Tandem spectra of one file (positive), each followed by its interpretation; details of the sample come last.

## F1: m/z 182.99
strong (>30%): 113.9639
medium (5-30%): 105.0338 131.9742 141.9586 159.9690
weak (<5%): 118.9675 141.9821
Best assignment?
Reads as inorganic or metal-containing ion. (p = 0.80). Eluted at 7.2 min.

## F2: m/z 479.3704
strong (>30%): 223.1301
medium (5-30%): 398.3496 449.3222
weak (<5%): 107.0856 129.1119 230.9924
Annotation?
No annotation. Eluted at 7.3 min.

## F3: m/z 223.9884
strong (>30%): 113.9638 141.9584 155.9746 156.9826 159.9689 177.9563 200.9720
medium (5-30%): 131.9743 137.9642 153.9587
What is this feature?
Reads as inorganic or metal-containing ion. (p = 0.80). Eluted at 7.3 min.

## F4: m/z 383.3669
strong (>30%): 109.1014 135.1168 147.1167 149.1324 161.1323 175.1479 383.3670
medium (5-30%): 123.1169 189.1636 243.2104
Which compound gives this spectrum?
Fragments with one fitting formula: 161.1323 C12H17+, 149.1324 C11H17+, 147.1167 C11H15+, 135.1168 C10H15+, 123.1169 C9H15+, 109.1014 C8H13+. Eluted at 7.3 min.

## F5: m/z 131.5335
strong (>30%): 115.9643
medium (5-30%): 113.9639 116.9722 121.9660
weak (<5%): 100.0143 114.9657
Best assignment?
Reads as inorganic or metal-containing ion. (p = 0.80). Eluted at 7.3 min.

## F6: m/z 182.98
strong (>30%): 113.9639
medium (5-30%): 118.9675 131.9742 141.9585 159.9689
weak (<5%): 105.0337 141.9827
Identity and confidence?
Reads as inorganic or metal-containing ion. (p = 0.80). Eluted at 7.3 min.

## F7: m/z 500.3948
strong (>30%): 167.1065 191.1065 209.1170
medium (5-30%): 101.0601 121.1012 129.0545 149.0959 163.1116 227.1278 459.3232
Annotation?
Fragments with one fitting formula: 163.1116 C11H15O+, 149.0959 C10H13O+, 129.0545 C6H9O3+, 101.0601 C5H9O2+. Eluted at 7.4 min.

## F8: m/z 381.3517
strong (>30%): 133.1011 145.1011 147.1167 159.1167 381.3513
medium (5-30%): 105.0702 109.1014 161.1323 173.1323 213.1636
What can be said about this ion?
Fragments with one fitting formula: 173.1323 C13H17+, 161.1323 C12H17+, 159.1167 C12H15+, 147.1167 C11H15+, 145.1011 C11H13+, 133.1011 C10H13+, 109.1014 C8H13+, 105.0702 C8H9+. Eluted at 7.4 min.

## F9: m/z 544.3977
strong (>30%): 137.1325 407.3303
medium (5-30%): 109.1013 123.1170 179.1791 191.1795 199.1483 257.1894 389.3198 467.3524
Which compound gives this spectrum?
Fragments with one fitting formula: 137.1325 C10H17+, 123.1170 C9H15+, 109.1013 C8H13+. Eluted at 7.4 min.

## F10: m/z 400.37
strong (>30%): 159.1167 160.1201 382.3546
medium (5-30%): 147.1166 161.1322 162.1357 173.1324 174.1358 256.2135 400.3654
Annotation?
Fragments with one fitting formula: 173.1324 C13H17+, 161.1322 C12H17+, 159.1167 C12H15+, 147.1166 C11H15+. Eluted at 7.4 min.

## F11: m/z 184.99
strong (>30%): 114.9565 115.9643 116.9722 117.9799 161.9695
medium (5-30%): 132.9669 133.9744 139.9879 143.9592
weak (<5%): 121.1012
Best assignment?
Reads as inorganic or metal-containing ion. (p = 0.80). Eluted at 7.4 min.

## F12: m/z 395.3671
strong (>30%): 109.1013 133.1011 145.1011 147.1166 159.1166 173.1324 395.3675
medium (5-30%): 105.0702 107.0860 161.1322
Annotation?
Fragments with one fitting formula: 173.1324 C13H17+, 161.1322 C12H17+, 159.1166 C12H15+, 147.1166 C11H15+, 145.1011 C11H13+, 133.1011 C10H13+, 109.1013 C8H13+, 107.0860 C8H11+, 105.0702 C8H9+. Eluted at 7.4 min.

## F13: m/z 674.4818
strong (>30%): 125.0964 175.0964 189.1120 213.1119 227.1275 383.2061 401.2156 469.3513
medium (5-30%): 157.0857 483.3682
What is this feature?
Fragments with one fitting formula: 157.0857 C8H13O3+, 125.0964 C8H13O+. Eluted at 7.4 min.

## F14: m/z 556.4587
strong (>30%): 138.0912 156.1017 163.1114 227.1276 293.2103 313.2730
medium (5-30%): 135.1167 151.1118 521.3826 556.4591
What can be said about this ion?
Fragments with one fitting formula: 156.1017 C8H14NO2+, 151.1118 C10H15O+, 138.0912 C8H12NO+, 135.1167 C10H15+. Eluted at 7.5 min.

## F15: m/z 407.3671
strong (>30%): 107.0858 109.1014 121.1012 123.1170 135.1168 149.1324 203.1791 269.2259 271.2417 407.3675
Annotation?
Fragments with one fitting formula: 149.1324 C11H17+, 135.1168 C10H15+, 123.1170 C9H15+, 109.1014 C8H13+, 107.0858 C8H11+. Eluted at 7.5 min.

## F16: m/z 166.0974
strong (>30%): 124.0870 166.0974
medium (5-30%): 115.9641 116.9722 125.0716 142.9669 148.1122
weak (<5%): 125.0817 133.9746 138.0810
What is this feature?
Fragments with one fitting formula: 124.0870 C6H10N3+. Eluted at 7.5 min.

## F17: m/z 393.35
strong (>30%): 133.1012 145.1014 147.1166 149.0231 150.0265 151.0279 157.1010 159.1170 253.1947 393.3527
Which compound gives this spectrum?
Fragments with one fitting formula: 159.1170 C12H15+, 157.1010 C12H13+, 147.1166 C11H15+, 145.1014 C11H13+, 133.1012 C10H13+. Eluted at 7.5 min.

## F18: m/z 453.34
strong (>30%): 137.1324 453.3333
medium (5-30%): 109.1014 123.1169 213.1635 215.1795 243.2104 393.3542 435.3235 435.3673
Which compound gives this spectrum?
Fragments with one fitting formula: 137.1324 C10H17+, 123.1169 C9H15+, 109.1014 C8H13+. Eluted at 7.5 min.

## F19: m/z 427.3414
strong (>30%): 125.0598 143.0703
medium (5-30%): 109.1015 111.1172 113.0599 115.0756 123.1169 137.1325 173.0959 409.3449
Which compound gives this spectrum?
Fragments with one fitting formula: 143.0703 C7H11O3+, 137.1325 C10H17+, 125.0598 C7H9O2+, 123.1169 C9H15+, 115.0756 C6H11O2+, 113.0599 C6H9O2+, 111.1172 C8H15+, 109.1015 C8H13+. Eluted at 7.5 min.

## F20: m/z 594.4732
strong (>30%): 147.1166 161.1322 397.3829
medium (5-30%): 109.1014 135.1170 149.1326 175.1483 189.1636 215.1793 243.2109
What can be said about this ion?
Fragments with one fitting formula: 161.1322 C12H17+, 149.1326 C11H17+, 147.1166 C11H15+, 135.1170 C10H15+, 109.1014 C8H13+. Eluted at 7.5 min.

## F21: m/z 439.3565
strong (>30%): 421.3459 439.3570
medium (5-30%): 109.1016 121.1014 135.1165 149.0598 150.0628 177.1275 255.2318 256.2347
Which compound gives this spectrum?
Fragments with one fitting formula: 135.1165 C10H15+, 109.1016 C8H13+. Eluted at 7.5 min.

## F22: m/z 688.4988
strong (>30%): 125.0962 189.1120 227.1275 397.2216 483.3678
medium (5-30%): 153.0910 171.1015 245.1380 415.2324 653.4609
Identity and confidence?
Fragments with one fitting formula: 171.1015 C9H15O3+, 125.0962 C8H13O+. Eluted at 7.5 min.

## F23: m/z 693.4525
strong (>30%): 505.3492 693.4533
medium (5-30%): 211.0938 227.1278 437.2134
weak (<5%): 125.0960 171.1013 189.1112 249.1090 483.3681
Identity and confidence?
Fragments with one fitting formula: 125.0960 C8H13O+. Eluted at 7.5 min.

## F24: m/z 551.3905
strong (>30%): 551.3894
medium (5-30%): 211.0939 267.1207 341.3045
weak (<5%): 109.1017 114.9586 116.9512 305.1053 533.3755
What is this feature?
Fragments with one fitting formula: 109.1017 C8H13+. Eluted at 7.6 min.

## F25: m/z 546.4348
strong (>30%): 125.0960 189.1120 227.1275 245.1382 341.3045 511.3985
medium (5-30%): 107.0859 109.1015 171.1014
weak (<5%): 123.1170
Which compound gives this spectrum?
Fragments with one fitting formula: 171.1014 C9H15O3+, 125.0960 C8H13O+, 109.1015 C8H13+, 107.0859 C8H11+. Eluted at 7.6 min.

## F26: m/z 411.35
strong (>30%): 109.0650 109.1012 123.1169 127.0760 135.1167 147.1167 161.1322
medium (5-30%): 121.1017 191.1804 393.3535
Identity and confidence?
Fragments with one fitting formula: 161.1322 C12H17+, 147.1167 C11H15+, 135.1167 C10H15+, 127.0760 C7H11O2+, 123.1169 C9H15+, 109.1012 C8H13+, 109.0650 C7H9O+. Eluted at 7.6 min.

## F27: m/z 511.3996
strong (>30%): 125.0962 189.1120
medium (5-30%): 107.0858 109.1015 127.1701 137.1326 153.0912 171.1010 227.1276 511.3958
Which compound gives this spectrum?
Fragments with one fitting formula: 137.1326 C10H17+, 125.0962 C8H13O+, 109.1015 C8H13+, 107.0858 C8H11+. Eluted at 7.6 min.

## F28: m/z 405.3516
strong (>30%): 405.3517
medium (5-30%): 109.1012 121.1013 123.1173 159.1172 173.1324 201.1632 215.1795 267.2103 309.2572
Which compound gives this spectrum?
Fragments with one fitting formula: 173.1324 C13H17+, 159.1172 C12H15+, 123.1173 C9H15+, 109.1012 C8H13+. Eluted at 7.6 min.

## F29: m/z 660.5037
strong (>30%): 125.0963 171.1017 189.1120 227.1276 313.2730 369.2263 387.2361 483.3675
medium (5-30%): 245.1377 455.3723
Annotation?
Fragments with one fitting formula: 171.1017 C9H15O3+, 125.0963 C8H13O+. Eluted at 7.6 min.

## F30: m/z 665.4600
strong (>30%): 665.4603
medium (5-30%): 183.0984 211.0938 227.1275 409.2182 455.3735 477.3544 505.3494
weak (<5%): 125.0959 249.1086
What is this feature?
Fragments with one fitting formula: 125.0959 C8H13O+. Eluted at 7.6 min.

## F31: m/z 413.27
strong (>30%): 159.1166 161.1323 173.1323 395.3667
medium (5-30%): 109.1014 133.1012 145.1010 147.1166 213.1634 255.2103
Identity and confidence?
Fragments with one fitting formula: 173.1323 C13H17+, 161.1323 C12H17+, 159.1166 C12H15+, 147.1166 C11H15+, 145.1010 C11H13+, 133.1012 C10H13+, 109.1014 C8H13+. Eluted at 7.6 min.

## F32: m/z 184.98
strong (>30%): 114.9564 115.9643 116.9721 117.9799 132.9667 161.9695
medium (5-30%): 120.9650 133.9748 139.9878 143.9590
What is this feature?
Reads as inorganic or metal-containing ion. (p = 0.80). Eluted at 7.6 min.

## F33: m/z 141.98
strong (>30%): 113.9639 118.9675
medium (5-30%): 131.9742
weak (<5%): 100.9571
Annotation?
Reads as inorganic or metal-containing ion. (p = 0.80). Eluted at 7.7 min.

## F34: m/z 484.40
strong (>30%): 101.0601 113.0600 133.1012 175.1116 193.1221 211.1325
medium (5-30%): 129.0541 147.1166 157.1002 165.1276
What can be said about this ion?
Fragments with one fitting formula: 165.1276 C11H17O+, 147.1166 C11H15+, 133.1012 C10H13+, 113.0600 C6H9O2+, 101.0601 C5H9O2+. Eluted at 7.7 min.

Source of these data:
The study covers: Homo sapiens, Felis catus
MS platform: qExactive
Sample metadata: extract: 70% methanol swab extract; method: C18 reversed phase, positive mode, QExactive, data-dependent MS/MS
Title: Fermentation Festival Samples GNPS
